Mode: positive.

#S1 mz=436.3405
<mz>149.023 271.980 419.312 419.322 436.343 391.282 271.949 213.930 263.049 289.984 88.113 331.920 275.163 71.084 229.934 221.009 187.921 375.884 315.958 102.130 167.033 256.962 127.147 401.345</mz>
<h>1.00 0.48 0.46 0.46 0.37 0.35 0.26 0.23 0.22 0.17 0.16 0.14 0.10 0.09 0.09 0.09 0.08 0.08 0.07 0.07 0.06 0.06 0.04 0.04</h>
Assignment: Composition C26H46NO4+; not identified further. A better scan would help confirm this. Retention time: 13.9 min.

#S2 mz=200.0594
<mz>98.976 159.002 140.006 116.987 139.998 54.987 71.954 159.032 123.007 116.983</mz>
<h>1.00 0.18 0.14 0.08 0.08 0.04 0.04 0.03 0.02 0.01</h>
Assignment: Likely calcium adduct ion: CaC7H14NO3+. Confidence 0.58. Retention time: 11.8 min.

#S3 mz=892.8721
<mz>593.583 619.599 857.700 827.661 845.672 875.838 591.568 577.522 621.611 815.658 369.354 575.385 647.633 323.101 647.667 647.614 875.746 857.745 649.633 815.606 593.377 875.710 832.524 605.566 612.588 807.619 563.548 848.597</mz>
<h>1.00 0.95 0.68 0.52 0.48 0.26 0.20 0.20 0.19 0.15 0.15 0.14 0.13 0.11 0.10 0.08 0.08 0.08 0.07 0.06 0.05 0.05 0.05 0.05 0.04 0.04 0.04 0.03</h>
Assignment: Ion formula probably C57H114NO5+. Retention time: 11.6 min.
Fragment ions: m/z 369.354 C27H45+; m/z 591.568 C39H75O3+; m/z 593.583 C39H77O3+; m/z 619.599 C41H79O3+; m/z 647.633 C43H83O3+; m/z 647.667 C44H87O2+; m/z 875.838 C57H111O5+ loss of NH3

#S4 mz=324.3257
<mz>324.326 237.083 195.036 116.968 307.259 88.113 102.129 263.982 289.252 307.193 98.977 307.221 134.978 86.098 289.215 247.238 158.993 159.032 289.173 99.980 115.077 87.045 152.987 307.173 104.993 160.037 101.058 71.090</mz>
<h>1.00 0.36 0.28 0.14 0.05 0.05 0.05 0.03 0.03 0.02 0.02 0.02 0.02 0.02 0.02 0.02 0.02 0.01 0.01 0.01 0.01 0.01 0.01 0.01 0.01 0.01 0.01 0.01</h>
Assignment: Small ions: 102.129 C6H16N+, 88.113 C5H14N+. Retention time: 14.9 min.

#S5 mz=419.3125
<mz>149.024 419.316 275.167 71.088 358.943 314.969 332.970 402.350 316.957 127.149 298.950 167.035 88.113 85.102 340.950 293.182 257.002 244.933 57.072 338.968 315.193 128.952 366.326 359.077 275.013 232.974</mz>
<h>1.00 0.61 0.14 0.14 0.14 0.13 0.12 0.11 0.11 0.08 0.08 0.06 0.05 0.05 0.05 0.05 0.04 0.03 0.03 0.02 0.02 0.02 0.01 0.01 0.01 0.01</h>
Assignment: Small ions: 127.149 C9H19+, 88.113 C5H14N+, 85.102 C6H13+. Retention time: 14.5 min.

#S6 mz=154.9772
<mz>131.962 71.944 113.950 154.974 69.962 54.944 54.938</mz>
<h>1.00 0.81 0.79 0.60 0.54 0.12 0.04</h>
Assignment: Likely inorganic or metal-containing ion. Confidence 0.80. Retention time: 11.7 min.

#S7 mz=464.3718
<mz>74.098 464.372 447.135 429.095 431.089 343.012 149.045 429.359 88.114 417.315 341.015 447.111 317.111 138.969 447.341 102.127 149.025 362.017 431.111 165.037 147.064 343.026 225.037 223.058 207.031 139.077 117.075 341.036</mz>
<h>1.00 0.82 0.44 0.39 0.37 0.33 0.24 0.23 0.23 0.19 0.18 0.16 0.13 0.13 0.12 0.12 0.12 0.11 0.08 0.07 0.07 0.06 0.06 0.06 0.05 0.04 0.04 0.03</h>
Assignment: Ion formula probably C28H50NO4+. Retention time: 11.2 min.

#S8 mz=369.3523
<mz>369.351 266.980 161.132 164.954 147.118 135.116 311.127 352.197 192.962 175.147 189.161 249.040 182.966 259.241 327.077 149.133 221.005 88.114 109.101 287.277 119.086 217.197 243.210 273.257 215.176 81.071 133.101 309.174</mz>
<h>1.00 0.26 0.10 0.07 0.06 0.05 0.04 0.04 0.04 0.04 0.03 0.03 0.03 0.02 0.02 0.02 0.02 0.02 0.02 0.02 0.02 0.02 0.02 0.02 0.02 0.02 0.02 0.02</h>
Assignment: Ion formula probably C27H45+. Possibly formed in the source. Retention time: 13.1 min.

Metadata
Organism or sample type: Homo sapiens
Sample: clinical group: control; material: plasma
Project: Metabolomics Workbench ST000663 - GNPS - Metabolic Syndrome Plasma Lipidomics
